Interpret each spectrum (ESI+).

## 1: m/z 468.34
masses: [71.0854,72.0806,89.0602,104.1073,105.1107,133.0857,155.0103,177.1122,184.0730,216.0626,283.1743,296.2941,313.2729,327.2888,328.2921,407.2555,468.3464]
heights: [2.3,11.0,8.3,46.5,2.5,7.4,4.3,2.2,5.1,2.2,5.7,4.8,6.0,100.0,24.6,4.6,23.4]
By mass alone: 104.1073 C5H14NO+, 89.0602 C4H9O2+, 72.0806 C4H10N+. Elutes at 23.6 min.

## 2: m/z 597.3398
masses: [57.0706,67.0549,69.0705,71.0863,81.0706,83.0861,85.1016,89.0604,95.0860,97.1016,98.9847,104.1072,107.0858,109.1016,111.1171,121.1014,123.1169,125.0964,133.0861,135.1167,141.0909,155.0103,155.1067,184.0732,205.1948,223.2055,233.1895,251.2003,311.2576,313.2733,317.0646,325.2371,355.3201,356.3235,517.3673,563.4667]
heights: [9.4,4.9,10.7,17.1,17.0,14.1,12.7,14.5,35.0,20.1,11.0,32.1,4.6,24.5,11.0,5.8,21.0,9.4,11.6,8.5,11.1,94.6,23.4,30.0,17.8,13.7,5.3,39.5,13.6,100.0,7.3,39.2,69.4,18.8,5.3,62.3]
By mass alone: 135.1167 C10H15+, 133.0861 C6H13O3+, 125.0964 C8H13O+, 123.1169 C9H15+, 121.1014 C9H13+, 111.1171 C8H15+, 109.1016 C8H13+, 104.1072 C5H14NO+, 97.1016 C7H13+, 95.0860 C7H11+, 89.0604 C4H9O2+, 85.1016 C6H13+, 83.0861 C6H11+, 81.0706 C6H9+, 71.0863 C5H11+, 69.0705 C5H9+, 57.0706 C4H9+. Elutes at 23.6 min.

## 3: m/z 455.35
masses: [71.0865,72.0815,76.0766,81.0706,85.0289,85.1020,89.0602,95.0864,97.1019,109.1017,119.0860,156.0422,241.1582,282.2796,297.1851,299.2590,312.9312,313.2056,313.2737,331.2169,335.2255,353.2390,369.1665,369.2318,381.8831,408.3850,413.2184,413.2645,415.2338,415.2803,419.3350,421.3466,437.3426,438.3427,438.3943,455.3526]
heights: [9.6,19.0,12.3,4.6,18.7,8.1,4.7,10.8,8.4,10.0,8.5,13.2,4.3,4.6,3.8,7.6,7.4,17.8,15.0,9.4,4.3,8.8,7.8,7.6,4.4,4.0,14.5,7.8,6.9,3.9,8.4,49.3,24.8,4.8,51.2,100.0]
By mass alone: 119.0860 C9H11+, 109.1017 C8H13+, 97.1019 C7H13+, 95.0864 C7H11+, 89.0602 C4H9O2+, 85.1020 C6H13+, 85.0289 C4H5O2+, 81.0706 C6H9+, 72.0815 C4H10N+. Elutes at 23.6 min.

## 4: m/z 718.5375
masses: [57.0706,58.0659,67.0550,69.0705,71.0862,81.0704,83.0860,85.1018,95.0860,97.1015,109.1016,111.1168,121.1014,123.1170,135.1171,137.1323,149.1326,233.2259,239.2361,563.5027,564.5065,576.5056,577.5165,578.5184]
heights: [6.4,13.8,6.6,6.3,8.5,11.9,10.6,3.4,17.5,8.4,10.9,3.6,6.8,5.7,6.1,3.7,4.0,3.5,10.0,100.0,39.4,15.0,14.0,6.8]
By mass alone: 135.1171 C10H15+, 123.1170 C9H15+, 121.1014 C9H13+, 109.1016 C8H13+, 97.1015 C7H13+, 95.0860 C7H11+, 83.0860 C6H11+, 81.0704 C6H9+, 71.0862 C5H11+, 69.0705 C5H9+, 67.0550 C5H7+, 58.0659 C3H8N+, 57.0706 C4H9+. Elutes at 23.6 min.

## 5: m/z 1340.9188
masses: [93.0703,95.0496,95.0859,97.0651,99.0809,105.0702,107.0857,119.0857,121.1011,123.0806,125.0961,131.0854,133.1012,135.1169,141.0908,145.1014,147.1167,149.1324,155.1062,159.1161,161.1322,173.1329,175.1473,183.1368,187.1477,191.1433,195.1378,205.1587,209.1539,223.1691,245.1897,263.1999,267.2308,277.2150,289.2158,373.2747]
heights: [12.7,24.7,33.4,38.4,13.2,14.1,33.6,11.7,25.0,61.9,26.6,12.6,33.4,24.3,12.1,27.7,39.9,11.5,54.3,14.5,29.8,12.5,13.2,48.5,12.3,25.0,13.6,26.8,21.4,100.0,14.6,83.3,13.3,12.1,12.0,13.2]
By mass alone: 173.1329 C13H17+, 149.1324 C11H17+, 147.1167 C11H15+, 145.1014 C11H13+, 135.1169 C10H15+, 133.1012 C10H13+, 131.0854 C10H11+, 123.0806 C8H11O+, 121.1011 C9H13+, 119.0857 C9H11+, 107.0857 C8H11+, 105.0702 C8H9+, 99.0809 C6H11O+, 97.0651 C6H9O+, 95.0859 C7H11+, 95.0496 C6H7O+, 93.0703 C7H9+. Elutes at 23.6 min.

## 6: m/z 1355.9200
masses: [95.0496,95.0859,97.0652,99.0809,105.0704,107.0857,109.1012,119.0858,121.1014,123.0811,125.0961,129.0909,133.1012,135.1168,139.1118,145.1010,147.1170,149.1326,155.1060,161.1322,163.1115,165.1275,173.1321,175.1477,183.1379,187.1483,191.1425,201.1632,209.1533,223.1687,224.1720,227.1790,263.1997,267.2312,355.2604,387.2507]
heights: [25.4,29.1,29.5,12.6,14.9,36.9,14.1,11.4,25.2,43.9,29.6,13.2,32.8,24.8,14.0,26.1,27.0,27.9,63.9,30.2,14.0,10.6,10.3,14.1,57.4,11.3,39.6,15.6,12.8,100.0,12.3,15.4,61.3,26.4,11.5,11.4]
By mass alone: 149.1326 C11H17+, 147.1170 C11H15+, 145.1010 C11H13+, 139.1118 C9H15O+, 135.1168 C10H15+, 133.1012 C10H13+, 123.0811 C8H11O+, 121.1014 C9H13+, 119.0858 C9H11+, 109.1012 C8H13+, 107.0857 C8H11+, 105.0704 C8H9+, 99.0809 C6H11O+, 97.0652 C6H9O+, 95.0859 C7H11+, 95.0496 C6H7O+. Elutes at 23.7 min.

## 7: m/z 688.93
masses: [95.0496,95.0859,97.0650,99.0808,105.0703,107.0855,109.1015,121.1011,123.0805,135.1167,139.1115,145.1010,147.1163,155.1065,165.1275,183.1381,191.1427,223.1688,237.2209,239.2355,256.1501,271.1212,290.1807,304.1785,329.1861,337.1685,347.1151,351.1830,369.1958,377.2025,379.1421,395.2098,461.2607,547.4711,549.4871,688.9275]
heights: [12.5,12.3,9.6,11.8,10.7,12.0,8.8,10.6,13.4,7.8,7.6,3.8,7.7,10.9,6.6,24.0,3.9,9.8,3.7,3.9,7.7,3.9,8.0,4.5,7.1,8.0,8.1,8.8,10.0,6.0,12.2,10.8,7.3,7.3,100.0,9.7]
By mass alone: 135.1167 C10H15+, 121.1011 C9H13+, 109.1015 C8H13+, 107.0855 C8H11+, 105.0703 C8H9+, 99.0808 C6H11O+, 97.0650 C6H9O+, 95.0859 C7H11+, 95.0496 C6H7O+. Elutes at 23.7 min.

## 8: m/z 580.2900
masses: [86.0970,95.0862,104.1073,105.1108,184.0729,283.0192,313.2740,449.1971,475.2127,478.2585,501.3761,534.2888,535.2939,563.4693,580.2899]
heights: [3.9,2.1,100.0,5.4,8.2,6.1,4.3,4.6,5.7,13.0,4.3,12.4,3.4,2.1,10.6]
By mass alone: 104.1073 C5H14NO+. Elutes at 23.7 min.

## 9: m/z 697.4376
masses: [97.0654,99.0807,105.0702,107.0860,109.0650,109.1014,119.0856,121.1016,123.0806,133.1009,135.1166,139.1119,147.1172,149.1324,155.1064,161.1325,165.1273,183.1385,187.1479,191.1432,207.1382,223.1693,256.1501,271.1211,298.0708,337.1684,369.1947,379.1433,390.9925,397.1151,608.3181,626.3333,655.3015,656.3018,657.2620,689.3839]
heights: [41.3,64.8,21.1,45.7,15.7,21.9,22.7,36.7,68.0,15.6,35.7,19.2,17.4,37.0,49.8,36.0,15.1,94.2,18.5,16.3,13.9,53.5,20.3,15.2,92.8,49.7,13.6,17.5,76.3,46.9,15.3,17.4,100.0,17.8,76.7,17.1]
By mass alone: 161.1325 C12H17+, 149.1324 C11H17+, 147.1172 C11H15+, 139.1119 C9H15O+, 123.0806 C8H11O+, 121.1016 C9H13+, 119.0856 C9H11+, 109.1014 C8H13+, 109.0650 C7H9O+, 107.0860 C8H11+, 105.0702 C8H9+, 99.0807 C6H11O+, 97.0654 C6H9O+. Elutes at 23.7 min.

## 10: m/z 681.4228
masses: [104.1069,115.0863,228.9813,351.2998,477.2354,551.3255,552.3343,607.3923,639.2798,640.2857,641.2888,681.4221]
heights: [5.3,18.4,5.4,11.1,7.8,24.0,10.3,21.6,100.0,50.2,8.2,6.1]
By mass alone: 115.0863 C5H11N2O+, 104.1069 C5H14NO+. Elutes at 23.7 min.

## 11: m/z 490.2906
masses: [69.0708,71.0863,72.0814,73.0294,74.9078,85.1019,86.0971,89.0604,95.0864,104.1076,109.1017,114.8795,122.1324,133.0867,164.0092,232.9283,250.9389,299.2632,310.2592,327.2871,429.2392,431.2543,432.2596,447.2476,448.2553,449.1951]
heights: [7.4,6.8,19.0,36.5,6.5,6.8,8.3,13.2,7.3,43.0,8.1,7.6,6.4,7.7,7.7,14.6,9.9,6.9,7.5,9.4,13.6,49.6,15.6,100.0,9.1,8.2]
By mass alone: 133.0867 C6H13O3+, 109.1017 C8H13+, 104.1076 C5H14NO+, 95.0864 C7H11+, 89.0604 C4H9O2+, 86.0971 C5H12N+, 85.1019 C6H13+, 72.0814 C4H10N+, 71.0863 C5H11+. Elutes at 23.7 min.

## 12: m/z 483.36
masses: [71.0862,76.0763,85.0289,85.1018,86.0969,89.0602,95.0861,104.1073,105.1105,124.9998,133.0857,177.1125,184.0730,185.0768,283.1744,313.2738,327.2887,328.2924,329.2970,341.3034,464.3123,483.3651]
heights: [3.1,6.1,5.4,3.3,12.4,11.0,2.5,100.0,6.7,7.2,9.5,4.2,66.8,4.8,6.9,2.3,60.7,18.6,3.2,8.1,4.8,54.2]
By mass alone: 104.1073 C5H14NO+, 89.0602 C4H9O2+, 86.0969 C5H12N+, 85.0289 C4H5O2+, 76.0763 C3H10NO+. Elutes at 23.7 min.

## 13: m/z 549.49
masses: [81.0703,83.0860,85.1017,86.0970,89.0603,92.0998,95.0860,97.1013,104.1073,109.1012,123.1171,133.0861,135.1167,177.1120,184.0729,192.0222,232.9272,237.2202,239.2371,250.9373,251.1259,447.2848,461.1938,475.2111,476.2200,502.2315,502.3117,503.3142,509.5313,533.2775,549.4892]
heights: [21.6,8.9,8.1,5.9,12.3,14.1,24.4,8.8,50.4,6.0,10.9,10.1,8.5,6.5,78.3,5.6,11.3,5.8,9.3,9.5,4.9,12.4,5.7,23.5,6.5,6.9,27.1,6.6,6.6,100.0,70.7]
By mass alone: 135.1167 C10H15+, 133.0861 C6H13O3+, 123.1171 C9H15+, 109.1012 C8H13+, 104.1073 C5H14NO+, 97.1013 C7H13+, 95.0860 C7H11+, 89.0603 C4H9O2+, 86.0970 C5H12N+, 85.1017 C6H13+, 83.0860 C6H11+, 81.0703 C6H9+. Elutes at 23.7 min.

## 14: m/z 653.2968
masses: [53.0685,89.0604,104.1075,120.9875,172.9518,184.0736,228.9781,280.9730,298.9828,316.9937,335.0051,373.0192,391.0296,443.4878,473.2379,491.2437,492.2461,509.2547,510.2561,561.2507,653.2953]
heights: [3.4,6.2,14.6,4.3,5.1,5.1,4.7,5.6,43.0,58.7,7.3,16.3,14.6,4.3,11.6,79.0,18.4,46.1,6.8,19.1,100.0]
By mass alone: 104.1075 C5H14NO+, 89.0604 C4H9O2+. Elutes at 23.8 min.

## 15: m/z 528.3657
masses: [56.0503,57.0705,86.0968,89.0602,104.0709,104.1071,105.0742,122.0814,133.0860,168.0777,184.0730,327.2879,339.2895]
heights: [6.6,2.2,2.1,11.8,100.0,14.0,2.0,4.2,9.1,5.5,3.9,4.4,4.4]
By mass alone: 133.0860 C6H13O3+, 104.1071 C5H14NO+, 104.0709 C4H10NO2+, 89.0602 C4H9O2+, 56.0503 C3H6N+. Elutes at 23.8 min.

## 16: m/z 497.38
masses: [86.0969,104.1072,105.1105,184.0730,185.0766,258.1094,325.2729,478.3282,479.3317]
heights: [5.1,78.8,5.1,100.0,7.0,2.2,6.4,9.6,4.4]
Tentative composition C25H55NO6P+. What was isolated is the M+1 isotope of that ion. Elutes at 23.8 min.

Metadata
Organism: Theonella swinhoei
Instrument: Q Exactive
Study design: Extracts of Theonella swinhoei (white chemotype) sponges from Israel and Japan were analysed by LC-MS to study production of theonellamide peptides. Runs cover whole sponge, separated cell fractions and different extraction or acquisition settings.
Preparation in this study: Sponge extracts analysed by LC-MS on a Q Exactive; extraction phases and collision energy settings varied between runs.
Data set: Theonella swinhoei (white chemotype)
